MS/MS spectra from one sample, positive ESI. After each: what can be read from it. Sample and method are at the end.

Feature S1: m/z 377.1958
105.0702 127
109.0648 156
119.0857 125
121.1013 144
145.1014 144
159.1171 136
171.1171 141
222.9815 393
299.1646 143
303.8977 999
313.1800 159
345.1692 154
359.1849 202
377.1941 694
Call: Ion C21H29O6+, likely [M+H]+ of C21H28O6; structure open. Class: Prenol lipids. Observed at 540 s.
Assigned peaks: m/z 105.0702 C8H9+; m/z 109.0648 C7H9O+; m/z 119.0857 C9H11+; m/z 121.1013 C9H13+; m/z 145.1014 C11H13+; m/z 159.1171 C12H15+; m/z 171.1171 C13H15+; m/z 299.1646 C19H23O3+ loss of C2H6O3; m/z 313.1800 C20H25O3+ loss of CH2O2 + H2O; m/z 345.1692 C20H25O5+ loss of CH4O; m/z 359.1849 C21H27O5+ loss of H2O; m/z 377.1941 C21H29O6+ precursor

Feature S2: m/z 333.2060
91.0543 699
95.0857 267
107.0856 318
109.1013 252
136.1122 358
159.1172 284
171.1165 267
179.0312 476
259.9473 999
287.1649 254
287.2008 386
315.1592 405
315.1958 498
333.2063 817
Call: Ion C20H29O4+, likely [M+H]+ of C20H28O4; structure open. Observed at 526 s.
Assigned peaks: m/z 91.0543 C7H7+; m/z 95.0857 C7H11+; m/z 107.0856 C8H11+; m/z 109.1013 C8H13+; m/z 159.1172 C12H15+ loss of C8H14O4; m/z 171.1165 C13H15+ loss of C7H14O4; m/z 287.1649 C18H23O3+ loss of C2H6O; m/z 287.2008 C19H27O2+ loss of CH2O2; m/z 315.1958 C20H27O3+ loss of H2O; m/z 333.2063 C20H29O4+ precursor
Ranked candidates for C20H28O4 [M+H]+: C=C1CCC2C(C)(CO)C(O)CCC2(C)C1C=CC1=CCOC1=O 18%; 14-deoxy-11,12-dihydroandrographolide, C=C1CCC2C(C)(CO)C(O)CCC2(C)C1C=CC1=CC(=O)OC1 3%; other 79%

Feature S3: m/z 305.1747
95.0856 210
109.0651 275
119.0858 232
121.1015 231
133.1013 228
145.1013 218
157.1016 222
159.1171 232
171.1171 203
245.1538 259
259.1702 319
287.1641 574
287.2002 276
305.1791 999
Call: Precursor loses H2O to 287.1641, CH2O2 to 259.1702, C2H4O2 to 245.1538, C6H10O4 to 159.1171. Small ions: 171.1171 C13H15+, 159.1171 C12H15+, 157.1016 C12H13+, 145.1013 C11H13+, 133.1013 C10H13+, 121.1015 C9H13+, 119.0858 C9H11+, 109.0651 C7H9O+, 95.0856 C7H11+. Observed at 538 s.

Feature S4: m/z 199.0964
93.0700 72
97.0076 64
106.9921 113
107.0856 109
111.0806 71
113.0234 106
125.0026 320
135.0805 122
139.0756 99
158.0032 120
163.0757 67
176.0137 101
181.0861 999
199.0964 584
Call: Ion C10H15O4+, likely [M+H]+ of C10H14O4; structure open. Observed at 542 s.
Assigned peaks: m/z 93.0700 C7H9+ loss of C3H6O4; m/z 107.0856 C8H11+ loss of C2H4O4; m/z 111.0806 C7H11O+ loss of C3H4O3; m/z 113.0234 C5H5O3+ loss of C5H10O; m/z 135.0805 C9H11O+ loss of CH2O2 + H2O; m/z 139.0756 C8H11O2+ loss of C2H4O2; m/z 163.0757 C10H11O2+ loss of 2 H2O; m/z 181.0861 C10H13O3+ loss of H2O; m/z 199.0964 C10H15O4+ precursor

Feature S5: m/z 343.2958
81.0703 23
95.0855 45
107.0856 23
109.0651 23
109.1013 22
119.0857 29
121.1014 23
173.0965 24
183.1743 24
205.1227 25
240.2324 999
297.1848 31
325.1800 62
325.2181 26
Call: Ion formula C19H39N2O3+; adduct and structure open. Class: Carboxylic acids and derivatives. Observed at 521 s.
Assigned peaks: m/z 95.0855 C7H11+; m/z 240.2324 C15H30NO+ loss of C4H9NO2
Ranked candidates: Lauramidopropyl betaine, CCCCCCCCCCCC(=O)NCCC[N+](C)(C)CC(=O)[O-] as [M+H]+ 30%; acetyloxy-[3-(dodecanoylamino)propyl]-dimethylazanium, CCCCCCCCCCCC(=O)NCCC[N+](C)(C)OC(C)=O as [M]+ 5%; other 65%

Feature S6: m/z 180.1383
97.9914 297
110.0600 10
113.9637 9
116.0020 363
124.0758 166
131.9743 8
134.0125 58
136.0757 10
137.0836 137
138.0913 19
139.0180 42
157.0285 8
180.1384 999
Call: Ion formula C11H18NO+; adduct and structure open. Observed at 521 s.

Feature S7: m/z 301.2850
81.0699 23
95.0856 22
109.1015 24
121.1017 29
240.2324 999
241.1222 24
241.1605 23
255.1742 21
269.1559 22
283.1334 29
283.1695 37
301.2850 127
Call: Ion C17H37N2O2+, likely [M+H]+ of C17H36N2O2; structure open. Observed at 539 s.
Assigned peaks: m/z 240.2324 C15H30NO+ loss of C2H7NO; m/z 301.2850 C17H37N2O2+ precursor
Ranked candidates for C17H36N2O2 [M+H]+: lauramidopropyl dimethylamine oxide, CCCCCCCCCCCC(=O)NCCC[N+](C)(C)[O-] 49%; other 51%

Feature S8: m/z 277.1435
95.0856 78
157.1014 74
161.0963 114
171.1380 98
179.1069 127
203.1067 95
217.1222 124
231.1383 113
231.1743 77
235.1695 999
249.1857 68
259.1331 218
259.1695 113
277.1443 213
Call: Ion formula C16H21O4+; adduct and structure open. Observed at 546 s.

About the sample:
Source given for the study: environmental samples
MS platform: Q Exactive
Study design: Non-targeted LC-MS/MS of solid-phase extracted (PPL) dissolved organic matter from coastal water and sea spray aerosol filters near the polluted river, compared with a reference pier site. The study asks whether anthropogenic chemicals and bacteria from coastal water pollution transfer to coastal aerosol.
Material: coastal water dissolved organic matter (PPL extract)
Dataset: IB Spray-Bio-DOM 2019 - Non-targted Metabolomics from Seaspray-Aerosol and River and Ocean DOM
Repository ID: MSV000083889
